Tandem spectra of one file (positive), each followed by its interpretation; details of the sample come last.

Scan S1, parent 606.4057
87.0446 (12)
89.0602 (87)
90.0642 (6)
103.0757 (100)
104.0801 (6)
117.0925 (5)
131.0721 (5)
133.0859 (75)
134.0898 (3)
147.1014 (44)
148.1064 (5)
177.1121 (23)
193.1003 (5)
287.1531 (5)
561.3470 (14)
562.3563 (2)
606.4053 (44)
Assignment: Ion C27H60NO13+, likely [M+NH4]+ of C27H56O13; structure open. (p = 0.73). RT 2.9 min.
Annotated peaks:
87.0446 = C4H7O2+
89.0602 = C4H9O2+
103.0757 = C5H11O2+
117.0925 = C6H13O2+
131.0721 = C6H11O3+
147.1014 = C7H15O3+
177.1121 = C8H17O4+
193.1003 = C15H13+
561.3470 = C25H53O13+ (C2H7N lost)
606.4053 = C27H60NO13+ (precursor)
Chance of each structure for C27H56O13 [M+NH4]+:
CCOCCOCCOCCOCCOCCOCCOCCOCCOCCOCCOCCOCCOC (40%)
CCCOCCOCCOCCOCCOCCOCCOCCOCCOCCOCCOCCOCCO (6%)
something else (54%)

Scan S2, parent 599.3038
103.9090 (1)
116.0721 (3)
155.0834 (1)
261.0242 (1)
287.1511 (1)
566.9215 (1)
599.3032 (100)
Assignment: Tentative composition C25H52KO13+. Another ion of the same compound would help confirm this. RT 2.9 min.

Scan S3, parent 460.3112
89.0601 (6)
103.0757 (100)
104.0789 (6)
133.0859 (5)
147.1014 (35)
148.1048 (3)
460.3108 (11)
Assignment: [M+NH4]+ of C20H42O10; best candidate, uncertain: COCCOCCOCCOCCOCCOCCOCCOCCOCCOC. (p = 0.64). RT 2.9 min.
Annotated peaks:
89.0601 = C4H9O2+
103.0757 = C5H11O2+
147.1014 = C7H15O3+
460.3108 = C20H46NO10+ (precursor)
Chance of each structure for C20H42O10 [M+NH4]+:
COCCOCCOCCOCCOCCOCCOCCOCCOCCOC (64%)
something else (36%)

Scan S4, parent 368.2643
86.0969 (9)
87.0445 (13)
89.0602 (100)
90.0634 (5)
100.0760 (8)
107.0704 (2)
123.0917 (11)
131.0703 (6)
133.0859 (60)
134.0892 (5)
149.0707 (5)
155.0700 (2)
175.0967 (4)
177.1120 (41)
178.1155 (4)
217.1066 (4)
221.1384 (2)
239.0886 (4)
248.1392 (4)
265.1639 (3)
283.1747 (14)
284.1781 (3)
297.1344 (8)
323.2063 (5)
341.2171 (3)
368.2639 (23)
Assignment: Tentative composition C17H38NO7+. Another ion of the same compound would help confirm this. (p = 0.62). RT 2.9 min.
Annotated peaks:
86.0969 = C5H12N+
87.0445 = C4H7O2+
89.0602 = C4H9O2+
100.0760 = C5H10NO+
131.0703 = C6H11O3+
177.1120 = C8H17O4+ (C9H21NO3 lost)
283.1747 = C12H27O7+ (C5H11N lost)
323.2063 = C15H31O7+ (C2H7N lost)
368.2639 = C17H38NO7+ (precursor)

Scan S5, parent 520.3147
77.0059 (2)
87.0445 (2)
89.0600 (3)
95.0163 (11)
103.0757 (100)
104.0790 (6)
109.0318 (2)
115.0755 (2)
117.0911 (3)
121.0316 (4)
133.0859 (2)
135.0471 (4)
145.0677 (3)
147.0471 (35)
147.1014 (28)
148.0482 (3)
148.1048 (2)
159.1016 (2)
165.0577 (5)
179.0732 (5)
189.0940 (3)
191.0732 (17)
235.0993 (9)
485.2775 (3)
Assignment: Tentative composition C22H50NO10S+. (p = 0.85). RT 2.9 min.
Annotated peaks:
95.0163 = C2H7O2S+
103.0757 = C5H11O2+
121.0316 = C4H9O2S+
135.0471 = C5H11O2S+
147.0471 = C6H11O2S+
147.1014 = C7H15O3+
165.0577 = C6H13O3S+
179.0732 = C7H15O3S+

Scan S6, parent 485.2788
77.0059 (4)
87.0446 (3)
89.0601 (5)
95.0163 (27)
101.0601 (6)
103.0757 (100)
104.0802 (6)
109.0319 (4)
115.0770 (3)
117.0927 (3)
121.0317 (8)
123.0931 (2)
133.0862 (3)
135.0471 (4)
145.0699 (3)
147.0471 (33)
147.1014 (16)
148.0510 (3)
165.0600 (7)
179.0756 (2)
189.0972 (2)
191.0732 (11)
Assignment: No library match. Ranked ion formulas (unconfirmed): C22H45O9S+ (score 0.25, explains 93%). Low-mass fragments fit 89.0601 C4H9O2+. RT 2.9 min.

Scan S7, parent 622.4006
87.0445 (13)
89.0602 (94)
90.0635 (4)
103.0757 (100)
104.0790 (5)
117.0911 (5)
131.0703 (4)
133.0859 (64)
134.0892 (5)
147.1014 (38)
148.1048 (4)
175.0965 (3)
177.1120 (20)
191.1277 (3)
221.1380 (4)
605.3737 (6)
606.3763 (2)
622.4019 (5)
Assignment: [M+NH4]+ of C27H56O14; best candidate, uncertain: COCCOCCOCCOCCOCCOCCOCCOCCOCCOCCOCCOCCOCCO. Likely class: Organooxygen compounds. (p = 0.65). RT 2.9 min.
Annotated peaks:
87.0445 = C4H7O2+
89.0602 = C4H9O2+
103.0757 = C5H11O2+
117.0911 = C6H13O2+
147.1014 = C7H15O3+
177.1120 = C8H17O4+
605.3737 = C27H57O14+ (NH3 lost)
622.4019 = C27H60NO14+ (precursor)
Chance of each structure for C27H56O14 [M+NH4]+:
COCCOCCOCCOCCOCCOCCOCCOCCOCCOCCOCCOCCOCCO (65%)
something else (35%)

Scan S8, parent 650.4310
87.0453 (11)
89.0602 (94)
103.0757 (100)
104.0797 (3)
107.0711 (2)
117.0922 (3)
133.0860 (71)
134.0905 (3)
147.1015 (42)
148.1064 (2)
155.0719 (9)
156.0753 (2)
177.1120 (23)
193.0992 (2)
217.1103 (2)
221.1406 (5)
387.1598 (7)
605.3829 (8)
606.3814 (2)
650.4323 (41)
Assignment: Ion C29H64NO14+, likely [M+NH4]+ of C29H60O14; structure open. (p = 0.86). RT 2.9 min.
Annotated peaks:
87.0453 = C4H7O2+
89.0602 = C4H9O2+
103.0757 = C5H11O2+
147.1015 = C7H15O3+
177.1120 = C8H17O4+
221.1406 = C10H21O5+
605.3829 = C27H57O14+ (C2H7N lost)
650.4323 = C29H64NO14+ (precursor)
Chance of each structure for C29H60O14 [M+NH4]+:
CCOCCOCCOCCOCCOCCOCCOCCOCCOCCOCCOCCOCCOCCOC (30%)
something else (70%)

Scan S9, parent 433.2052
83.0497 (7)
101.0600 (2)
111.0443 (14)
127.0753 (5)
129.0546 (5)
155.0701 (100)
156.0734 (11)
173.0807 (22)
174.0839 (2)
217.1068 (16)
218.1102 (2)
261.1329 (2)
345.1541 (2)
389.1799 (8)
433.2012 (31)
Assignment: [M+H]+ of C20H32O10; best candidate, uncertain: 1,4,7,14,17,20-hexaoxacyclohexacosane-8,13,21,26-tetrone, O=C1CCCCC(=O)OCCOCCOC(=O)CCCCC(=O)OCCOCCO1. Likely class: Carboxylic acids and derivatives. (p = 0.67). RT 3.0 min.
Annotated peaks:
83.0497 = C5H7O+
111.0443 = C6H7O2+
127.0753 = C7H11O2+
129.0546 = C6H9O3+
173.0807 = C8H13O4+
217.1068 = C10H17O5+
389.1799 = C18H29O9+ (C2H4O lost)
Chance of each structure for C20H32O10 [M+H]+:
1,4,7,14,17,20-hexaoxacyclohexacosane-8,13,21,26-tetrone, O=C1CCCCC(=O)OCCOCCOC(=O)CCCCC(=O)OCCOCCO1 (67%)
something else (33%)

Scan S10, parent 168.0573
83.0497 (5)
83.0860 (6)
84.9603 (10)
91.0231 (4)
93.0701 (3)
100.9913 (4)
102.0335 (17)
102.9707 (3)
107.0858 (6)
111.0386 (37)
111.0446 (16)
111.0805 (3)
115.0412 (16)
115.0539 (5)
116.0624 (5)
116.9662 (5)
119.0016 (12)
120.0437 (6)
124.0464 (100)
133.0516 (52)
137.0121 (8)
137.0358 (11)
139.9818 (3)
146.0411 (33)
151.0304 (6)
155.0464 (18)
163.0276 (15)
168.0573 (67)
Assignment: Tentative composition C9H11ClN+. May be an in-source fragment. Some main peaks are unassigned, so the spectrum may be mixed. RT 3.0 min.

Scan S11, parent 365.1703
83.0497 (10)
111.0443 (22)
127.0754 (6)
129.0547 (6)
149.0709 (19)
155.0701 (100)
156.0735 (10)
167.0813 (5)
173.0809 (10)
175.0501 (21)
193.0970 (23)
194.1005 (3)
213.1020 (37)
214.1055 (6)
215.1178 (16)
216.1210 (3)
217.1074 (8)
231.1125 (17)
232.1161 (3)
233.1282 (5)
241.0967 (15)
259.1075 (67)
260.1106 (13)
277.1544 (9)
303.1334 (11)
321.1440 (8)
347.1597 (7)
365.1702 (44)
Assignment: Ion C18H25N2O6+, likely [M+H]+ of C18H24N2O6; structure open. (p = 0.89). RT 3.0 min.
Annotated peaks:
83.0497 = C5H7O+
111.0443 = C6H7O2+
127.0754 = C7H11O2+
129.0547 = C6H9O3+
149.0709 = C8H9N2O+
167.0813 = C8H11N2O2+ (C10H14O4 lost)
173.0809 = C8H13O4+ (C10H12N2O2 lost)
175.0501 = C9H7N2O2+ (C9H18O4 lost)
193.0970 = C10H13N2O2+ (C8H12O4 lost)
213.1020 = C13H13N2O+ (C5H12O5 lost)
215.1178 = C13H15N2O+ (C5H10O5 lost)
217.1074 = C10H17O5+ (C8H8N2O lost)
231.1125 = C13H15N2O2+ (C5H10O4 lost)
233.1282 = C13H17N2O2+ (C5H8O4 lost)
259.1075 = C14H15N2O3+ (C4H10O3 lost)
277.1544 = C15H21N2O3+ (C3H4O3 lost)
303.1334 = C16H19N2O4+ (C2H6O2 lost)
321.1440 = C16H21N2O5+ (C2H4O lost)
347.1597 = C18H23N2O5+ (H2O lost)
365.1702 = C18H25N2O6+ (precursor)

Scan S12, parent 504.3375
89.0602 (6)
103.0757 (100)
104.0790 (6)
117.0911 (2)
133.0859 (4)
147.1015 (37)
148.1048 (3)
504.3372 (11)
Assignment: [M+NH4]+ of C22H46O11; best candidate, uncertain: COCCOCCOCCOCCOCCOCCOCCOCCOCCOCCOC. (p = 0.61). RT 3.0 min.
Annotated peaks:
89.0602 = C4H9O2+
103.0757 = C5H11O2+
147.1015 = C7H15O3+
504.3372 = C22H50NO11+ (precursor)
Chance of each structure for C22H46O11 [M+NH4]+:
COCCOCCOCCOCCOCCOCCOCCOCCOCCOCCOC (61%)
something else (39%)

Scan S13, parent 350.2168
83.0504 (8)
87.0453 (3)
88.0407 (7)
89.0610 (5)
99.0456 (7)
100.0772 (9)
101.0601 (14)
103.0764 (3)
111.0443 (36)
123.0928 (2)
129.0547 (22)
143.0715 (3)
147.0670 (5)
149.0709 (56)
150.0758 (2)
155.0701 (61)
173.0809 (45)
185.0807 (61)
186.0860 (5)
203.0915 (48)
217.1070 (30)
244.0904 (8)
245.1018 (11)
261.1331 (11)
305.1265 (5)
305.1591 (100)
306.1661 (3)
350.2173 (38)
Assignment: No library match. Ranked ion formulas (unconfirmed): C16H32NO7+ (score 0.59, explains 81%). If C16H32NO7+: fragment formulas: 305.1591 C14H25O7+, 261.1331 C12H21O6+, 217.1070 C10H17O5+, 203.0915 C9H15O5+, 185.0807 C9H13O4+, 173.0809 C8H13O4+, 147.0670 C6H11O4+, 129.0547 C6H9O3+, 111.0443 C6H7O2+, 101.0601 C5H9O2+, 99.0456 C5H7O2+, 89.0610 C4H9O2+, 83.0504 C5H7O+. Neutral losses: C2H7N to 305.1591. RT 3.0 min.

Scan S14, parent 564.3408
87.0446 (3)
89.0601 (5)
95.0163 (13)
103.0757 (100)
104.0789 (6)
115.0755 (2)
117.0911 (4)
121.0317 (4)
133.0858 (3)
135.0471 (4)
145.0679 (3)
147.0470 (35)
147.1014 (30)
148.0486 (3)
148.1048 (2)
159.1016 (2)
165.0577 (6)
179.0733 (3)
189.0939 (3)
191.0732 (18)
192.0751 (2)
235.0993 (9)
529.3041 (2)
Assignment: Tentative composition C24H54NO11S+. (p = 0.86). RT 3.0 min.
Annotated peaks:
89.0601 = C4H9O2+
95.0163 = C2H7O2S+
103.0757 = C5H11O2+
121.0317 = C4H9O2S+
147.0470 = C6H11O2S+
147.1014 = C7H15O3+
165.0577 = C6H13O3S+

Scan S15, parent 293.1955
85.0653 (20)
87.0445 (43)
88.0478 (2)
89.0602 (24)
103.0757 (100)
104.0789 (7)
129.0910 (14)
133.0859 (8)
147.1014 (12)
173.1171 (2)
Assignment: Ion C14H29O6+, likely [M+H]+ of C14H28O6; structure open. (p = 0.84). RT 3.0 min.
Annotated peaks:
85.0653 = C5H9O+
87.0445 = C4H7O2+
89.0602 = C4H9O2+
103.0757 = C5H11O2+ (C9H18O4 lost)
129.0910 = C7H13O2+ (C7H16O4 lost)
147.1014 = C7H15O3+ (C7H14O3 lost)
Chance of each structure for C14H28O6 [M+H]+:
C=CCOCCOCCOCCOCCOCCOC (47%)
2,12-dimethyl-1,4,7,10,13,16-hexaoxacyclooctadecane, CC1COCCOCCOCC(C)OCCOCCO1 (3%)
something else (50%)

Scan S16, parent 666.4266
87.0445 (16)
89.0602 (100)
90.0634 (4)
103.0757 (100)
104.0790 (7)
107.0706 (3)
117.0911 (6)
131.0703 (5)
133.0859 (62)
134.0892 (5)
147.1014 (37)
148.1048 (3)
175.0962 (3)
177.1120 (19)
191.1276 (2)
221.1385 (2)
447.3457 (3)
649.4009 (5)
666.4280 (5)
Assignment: Likely COCCOCCOCCOCCOCCOCCOCCOCCOCCOCCOCCOCCOCCOCCO (C29H60O15, [M+NH4]+). Likely class: Organooxygen compounds. (p = 0.72). RT 3.0 min.
Annotated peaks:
87.0445 = C4H7O2+
89.0602 = C4H9O2+
103.0757 = C5H11O2+ (*CCOCCOC)
117.0911 = C6H13O2+
131.0703 = C6H11O3+
147.1014 = C7H15O3+ (*CCOCCOCCOC)
177.1120 = C8H17O4+
649.4009 = C29H61O15+ (NH3 lost)
666.4280 = C29H64NO15+ (precursor)
Chance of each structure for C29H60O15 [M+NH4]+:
COCCOCCOCCOCCOCCOCCOCCOCCOCCOCCOCCOCCOCCOCCO (72%)
something else (28%)

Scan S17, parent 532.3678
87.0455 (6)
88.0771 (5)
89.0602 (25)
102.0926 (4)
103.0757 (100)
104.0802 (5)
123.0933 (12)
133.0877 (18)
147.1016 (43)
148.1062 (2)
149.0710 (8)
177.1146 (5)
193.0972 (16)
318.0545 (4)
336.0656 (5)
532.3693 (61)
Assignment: Tentative composition C24H54NO11+. (p = 0.54). RT 3.0 min.
Annotated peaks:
87.0455 = C4H7O2+
89.0602 = C4H9O2+
103.0757 = C5H11O2+
147.1016 = C7H15O3+
177.1146 = C8H17O4+
532.3693 = C24H54NO11+ (precursor)
Chance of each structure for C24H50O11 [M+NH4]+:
COCCOCCOCCOCCOCCOCCOCCOCCOCCOCCOC(C)C (38%)
something else (62%)

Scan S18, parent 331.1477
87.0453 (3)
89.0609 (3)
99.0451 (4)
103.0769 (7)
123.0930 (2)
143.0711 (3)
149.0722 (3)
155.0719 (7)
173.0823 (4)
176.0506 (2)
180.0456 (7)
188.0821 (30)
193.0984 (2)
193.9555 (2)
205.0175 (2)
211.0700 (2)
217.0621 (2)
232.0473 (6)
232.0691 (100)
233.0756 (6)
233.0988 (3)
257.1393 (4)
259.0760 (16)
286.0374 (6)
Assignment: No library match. Ranked ion formulas (unconfirmed): C18H20FN2O3+ (score 0.09, explains 88%). RT 3.0 min.

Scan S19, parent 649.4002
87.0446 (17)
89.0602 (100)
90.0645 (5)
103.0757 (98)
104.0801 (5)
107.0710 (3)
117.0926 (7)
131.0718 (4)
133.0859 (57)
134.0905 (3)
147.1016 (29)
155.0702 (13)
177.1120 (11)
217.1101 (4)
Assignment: Tentatively COCCOCCOCCOCCOCCOCCOCCOCCOCCOCCOCCOCCOCCOCCO or a related isomer (C29H60O15, [M+H]+). (p = 0.52). RT 3.0 min.
Annotated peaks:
87.0446 = C4H7O2+
89.0602 = C4H9O2+
103.0757 = C5H11O2+
117.0926 = C6H13O2+
147.1016 = C7H15O3+
177.1120 = C8H17O4+
Chance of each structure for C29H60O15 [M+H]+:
COCCOCCOCCOCCOCCOCCOCCOCCOCCOCCOCCOCCOCCOCCO (40%)
something else (60%)

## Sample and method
Species: Homo sapiens
Instrument: Q Exactive
Preparation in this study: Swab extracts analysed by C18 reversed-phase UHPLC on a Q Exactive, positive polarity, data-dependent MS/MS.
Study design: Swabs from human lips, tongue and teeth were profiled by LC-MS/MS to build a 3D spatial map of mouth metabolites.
Material: mouth swab
Method: C18 RP-UHPLC, Q Exactive, positive mode
Title: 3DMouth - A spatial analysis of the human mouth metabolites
Tags: Human, Swab, Mouth, Teeth
